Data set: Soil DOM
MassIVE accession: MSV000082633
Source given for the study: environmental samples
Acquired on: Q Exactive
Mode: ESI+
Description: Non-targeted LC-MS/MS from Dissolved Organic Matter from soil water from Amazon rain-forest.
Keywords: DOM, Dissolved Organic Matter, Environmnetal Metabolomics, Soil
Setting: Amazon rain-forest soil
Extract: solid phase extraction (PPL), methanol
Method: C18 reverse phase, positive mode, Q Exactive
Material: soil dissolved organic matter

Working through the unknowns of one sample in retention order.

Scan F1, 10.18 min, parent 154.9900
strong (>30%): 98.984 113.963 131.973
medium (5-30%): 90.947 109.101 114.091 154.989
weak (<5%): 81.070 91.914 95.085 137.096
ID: Reads as inorganic or metal-containing ion. (p = 0.80)

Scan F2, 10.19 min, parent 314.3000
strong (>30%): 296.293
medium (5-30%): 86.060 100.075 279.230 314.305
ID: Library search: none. No formula scored well. Fragments with one fitting formula: 100.075 C5H10NO+, 86.060 C4H8NO+.

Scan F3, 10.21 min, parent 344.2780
strong (>30%): 165.090 [C10H13O2+] 203.127 [C10H19O4+] 225.111 327.077
medium (5-30%): 93.070 [C7H9+] 97.101 [C7H13+] 107.085 [C8H11+] 109.101 [C8H13+] 124.021 125.096 [C8H13O+] 135.080 [C9H11O+] 153.090 [C9H13O2+] 193.085 204.083 230.080 233.035 277.214 [C18H29O2+] 309.241 [C19H33O3+]
ID: C19H38NO4+; most likely C19H34O4 as [M+NH4]+. No structure assigned. (p = 0.79)

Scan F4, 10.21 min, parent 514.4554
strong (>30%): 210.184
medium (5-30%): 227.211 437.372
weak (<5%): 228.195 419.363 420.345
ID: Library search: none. Ranked ion formulas (unconfirmed): C29H60N3O4+, score 0.23.

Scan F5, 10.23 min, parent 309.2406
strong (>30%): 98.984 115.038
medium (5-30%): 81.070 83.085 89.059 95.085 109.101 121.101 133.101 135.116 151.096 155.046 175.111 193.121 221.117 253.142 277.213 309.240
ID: Tentative composition C19H33O3+. Another ion of the same compound would help confirm this. Much of the strong signal is not assigned to this ion.

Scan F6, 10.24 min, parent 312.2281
strong (>30%): 98.984 [H4O4P+]
medium (5-30%): 155.046 [C4H12O4P+] 211.109 [C8H20O4P+] 267.170 [C12H28O4P+]
ID: C14H35NO4P+; most likely C14H31O4P as [M+NH4]+. No structure assigned. (p = 0.72).
Possible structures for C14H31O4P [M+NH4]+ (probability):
  dibutyl hexyl phosphate, CCCCCCOP(=O)(OCCCC)OCCCC 0.11
  butyl ethyl octyl phosphate, CCCCCCCCOP(=O)(OCC)OCCCC 0.04
  none of these 0.85

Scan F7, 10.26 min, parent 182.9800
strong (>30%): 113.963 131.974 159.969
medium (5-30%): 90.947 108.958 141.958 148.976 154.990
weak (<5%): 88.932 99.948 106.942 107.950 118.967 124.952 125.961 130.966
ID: Reads as inorganic or metal-containing ion. (p = 0.80)

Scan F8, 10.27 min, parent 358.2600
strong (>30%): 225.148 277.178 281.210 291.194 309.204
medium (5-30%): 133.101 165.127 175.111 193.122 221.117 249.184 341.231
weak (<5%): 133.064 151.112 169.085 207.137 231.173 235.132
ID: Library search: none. No formula scored well. Fragments with one fitting formula: 165.127 C11H17O+, 133.101 C10H13+.

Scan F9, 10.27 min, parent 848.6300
strong (>30%): 117.091 [C6H13O2+] 175.132 [C9H19O3+]
medium (5-30%): 115.075 [C6H11O2+] 233.174 [C12H25O4+]
weak (<5%): 99.080 101.096 [C6H13O+] 277.848 318.853 444.179 699.092
ID: [M+NH4]+ of C42H86O15, probably CC(O)COC(C)COC(C)COC(C)COC(C)COC(C)COC(C)COC(C)COC(C)COC(C)COC(C)COC(C)COC(C)COC(C)CO. Class: Organooxygen compounds. (p = 0.77).
Possible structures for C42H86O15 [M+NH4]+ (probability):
  CC(O)COC(C)COC(C)COC(C)COC(C)COC(C)COC(C)COC(C)COC(C)COC(C)COC(C)COC(C)COC(C)COC(C)CO 0.77
  none of these 0.23

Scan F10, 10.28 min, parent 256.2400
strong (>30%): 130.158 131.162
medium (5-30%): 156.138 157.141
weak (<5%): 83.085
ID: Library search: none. No formula scored well.

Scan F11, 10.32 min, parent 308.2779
strong (>30%): 89.059 151.096 [C6H15O4+]
medium (5-30%): 85.101 [C6H13+] 107.070 [C4H11O3+] 133.085 248.115 276.108 291.252 [C16H35O4+]
weak (<5%): 294.118
ID: Tentatively 2-[2-(2-decoxyethoxy)ethoxy]ethanol, CCCCCCCCCCOCCOCCOCCO or a related isomer (C16H34O4, [M+NH4]+). (p = 0.56).
Possible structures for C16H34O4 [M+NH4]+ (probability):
  2-[2-(2-decoxyethoxy)ethoxy]ethanol, CCCCCCCCCCOCCOCCOCCO 0.56
  2-[2-[2-(8-methylnonoxy)ethoxy]ethoxy]ethanol, CC(C)CCCCCCCOCCOCCOCCO 0.11
  none of these 0.33

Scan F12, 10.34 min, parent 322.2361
strong (>30%): 85.101 [C6H13+] 89.059 151.096 322.236 [C19H32NO3+ (precursor)]
medium (5-30%): 82.887 117.054 [C5H9O3+] 133.086 181.815 182.993 305.269
ID: Tentative composition C19H32NO3+. (p = 0.61)

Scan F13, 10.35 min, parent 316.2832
strong (>30%): 88.075 [C4H10NO+] 106.086 [C4H12NO2+]
medium (5-30%): 255.231 [C16H31O2+] 316.283 [C18H38NO3+ (precursor)]
weak (<5%): 298.273
ID: [M+H]+ of C18H37NO3; probably N,N-bis(2-hydroxyethyl)tetradecanamide, CCCCCCCCCCCCCC(=O)N(CCO)CCO or a near isomer. Class: Fatty Acyls. (p = 0.73).
Possible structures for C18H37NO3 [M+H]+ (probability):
  N,N-bis(2-hydroxyethyl)tetradecanamide, CCCCCCCCCCCCCC(=O)N(CCO)CCO 0.73
  none of these 0.27

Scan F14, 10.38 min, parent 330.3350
strong (>30%): 330.336 [C20H44NO2+ (precursor)]
medium (5-30%): 85.065 [C5H9O+] 88.075 95.085 [C7H11+] 109.101 [C8H13+] 113.059 131.070 159.101 312.324 [C20H42NO+]
weak (<5%): 81.070 [C6H9+] 83.085 [C6H11+] 95.049 102.091 106.086 107.085 [C8H11+] 135.116 [C10H15+] 141.091 313.236
ID: Ion formula C20H44NO2+; adduct and structure open. (p = 0.99)

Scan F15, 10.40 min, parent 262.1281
strong (>30%): 116.052 [C5H10NS+] 172.115 [C9H18NS+]
weak (<5%): 83.893 221.115
ID: C12H24NOS2+; most likely C12H23NOS2 as [M+H]+. No structure assigned. (p = 0.76)
